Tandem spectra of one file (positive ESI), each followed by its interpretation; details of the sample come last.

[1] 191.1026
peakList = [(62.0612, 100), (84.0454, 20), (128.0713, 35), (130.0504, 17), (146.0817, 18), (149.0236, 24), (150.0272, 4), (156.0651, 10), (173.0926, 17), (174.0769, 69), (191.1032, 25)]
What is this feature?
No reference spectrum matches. No confident formula. Fragments with one fitting formula: 173.0926 C7H13N2O3+, 146.0817 C6H12NO3+, 130.0504 C5H8NO3+, 128.0713 C6H10NO2+, 84.0454 C4H6NO+. Commonly read as 84.0454 (glutamate or glutamine fragment), though other structures fit. Retention time: 728 s.

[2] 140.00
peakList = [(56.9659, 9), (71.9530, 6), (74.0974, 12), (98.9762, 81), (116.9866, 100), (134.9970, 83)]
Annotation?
Likely inorganic or metal-containing ion. (p = 0.80). Retention time: 731 s.

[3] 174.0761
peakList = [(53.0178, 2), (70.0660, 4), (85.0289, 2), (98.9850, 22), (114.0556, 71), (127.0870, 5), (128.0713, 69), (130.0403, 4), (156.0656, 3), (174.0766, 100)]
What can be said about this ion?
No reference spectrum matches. No confident formula. Fragments with one fitting formula: 130.0403 C7H4N3+, 128.0713 C6H10NO2+, 114.0556 C5H8NO2+, 70.0660 C4H8N+. Retention time: 720 s.

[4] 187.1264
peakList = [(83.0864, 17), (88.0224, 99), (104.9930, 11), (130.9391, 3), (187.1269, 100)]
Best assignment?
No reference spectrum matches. No confident formula. Fragments with one fitting formula: 83.0864 C6H11+. Retention time: 715 s.

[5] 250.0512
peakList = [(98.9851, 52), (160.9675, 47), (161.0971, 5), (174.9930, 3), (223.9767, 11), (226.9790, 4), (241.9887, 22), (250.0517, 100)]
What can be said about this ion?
Likely inorganic or metal-containing ion. (p = 0.80). Retention time: 724 s.

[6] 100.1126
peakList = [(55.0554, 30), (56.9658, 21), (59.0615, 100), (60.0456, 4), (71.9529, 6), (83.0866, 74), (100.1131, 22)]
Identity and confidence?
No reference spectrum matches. No confident formula. Fragments with one fitting formula: 83.0866 C6H11+. Retention time: 725 s.

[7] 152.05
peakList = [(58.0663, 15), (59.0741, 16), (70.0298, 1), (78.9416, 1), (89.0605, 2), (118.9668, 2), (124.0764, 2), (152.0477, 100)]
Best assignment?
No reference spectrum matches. No confident formula. Fragments with one fitting formula: 89.0605 C4H9O2+. Retention time: 732 s.

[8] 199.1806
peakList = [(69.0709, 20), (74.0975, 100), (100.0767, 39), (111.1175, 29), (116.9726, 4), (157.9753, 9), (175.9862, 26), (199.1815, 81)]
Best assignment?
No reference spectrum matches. No confident formula. Fragments with one fitting formula: 111.1175 C8H15+, 100.0767 C5H10NO+, 74.0975 C4H12N+, 69.0709 C5H9+. Retention time: 723 s.

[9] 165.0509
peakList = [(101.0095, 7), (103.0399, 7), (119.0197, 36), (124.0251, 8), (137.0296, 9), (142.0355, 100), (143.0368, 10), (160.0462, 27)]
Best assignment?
Likely magnesium adduct ion: MgC6H9N2O2+. (p = 0.94). Retention time: 714 s.

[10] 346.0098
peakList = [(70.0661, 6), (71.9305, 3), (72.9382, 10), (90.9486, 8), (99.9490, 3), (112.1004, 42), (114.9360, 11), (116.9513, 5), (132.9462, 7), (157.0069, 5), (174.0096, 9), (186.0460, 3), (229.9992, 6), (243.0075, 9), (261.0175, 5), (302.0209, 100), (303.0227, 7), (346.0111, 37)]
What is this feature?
Likely iron adduct ion: FeC10H14N2O8+. (p = 0.72). Retention time: 731 s.

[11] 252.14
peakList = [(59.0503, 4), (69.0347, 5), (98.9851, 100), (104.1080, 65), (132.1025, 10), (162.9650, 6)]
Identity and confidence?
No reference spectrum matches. No confident formula. Fragments with one fitting formula: 132.1025 C6H14NO2+, 104.1080 C5H14NO+. Commonly read as 104.1080 (choline), though other structures fit. Retention time: 719 s.

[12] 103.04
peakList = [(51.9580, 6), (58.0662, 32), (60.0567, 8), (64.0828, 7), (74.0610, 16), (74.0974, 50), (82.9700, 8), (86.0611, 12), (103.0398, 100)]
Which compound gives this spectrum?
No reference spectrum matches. No confident formula. Retention time: 729 s.

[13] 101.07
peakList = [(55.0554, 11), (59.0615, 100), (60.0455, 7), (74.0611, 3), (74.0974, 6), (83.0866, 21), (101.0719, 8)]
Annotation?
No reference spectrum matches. No confident formula. Retention time: 715 s.

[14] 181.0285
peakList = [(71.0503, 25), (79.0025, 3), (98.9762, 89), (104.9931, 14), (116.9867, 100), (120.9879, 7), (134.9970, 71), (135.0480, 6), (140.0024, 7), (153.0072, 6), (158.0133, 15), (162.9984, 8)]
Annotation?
Likely calcium adduct ion: CaC6H9N2O2+. (p = 0.89). Retention time: 720 s.

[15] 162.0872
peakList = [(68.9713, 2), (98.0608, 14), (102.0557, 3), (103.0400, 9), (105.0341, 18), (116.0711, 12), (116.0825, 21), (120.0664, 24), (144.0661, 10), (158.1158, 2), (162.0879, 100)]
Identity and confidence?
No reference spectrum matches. No confident formula. Fragments with one fitting formula: 120.0664 C4H10NO3+, 116.0711 C5H10NO2+, 103.0400 C4H7O3+, 102.0557 C4H8NO2+. Retention time: 716 s.

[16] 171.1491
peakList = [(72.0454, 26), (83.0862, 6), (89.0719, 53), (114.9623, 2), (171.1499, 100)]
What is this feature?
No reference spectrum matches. No confident formula. Fragments with one fitting formula: 89.0719 C3H9N2O+, 83.0862 C6H11+, 72.0454 C3H6NO+. Retention time: 732 s.

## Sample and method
Source: Cellulomonas_sp
Acquired on: Q Exactive
Preparation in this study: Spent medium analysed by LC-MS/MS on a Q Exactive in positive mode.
Method: Q Exactive, positive mode, LC-MS/MS
Treatment: bacterial isolate incubation in plant exudates
Material: spent medium
Strain: URHD0024
Dataset: Avena isolates exudates uptake
Accession: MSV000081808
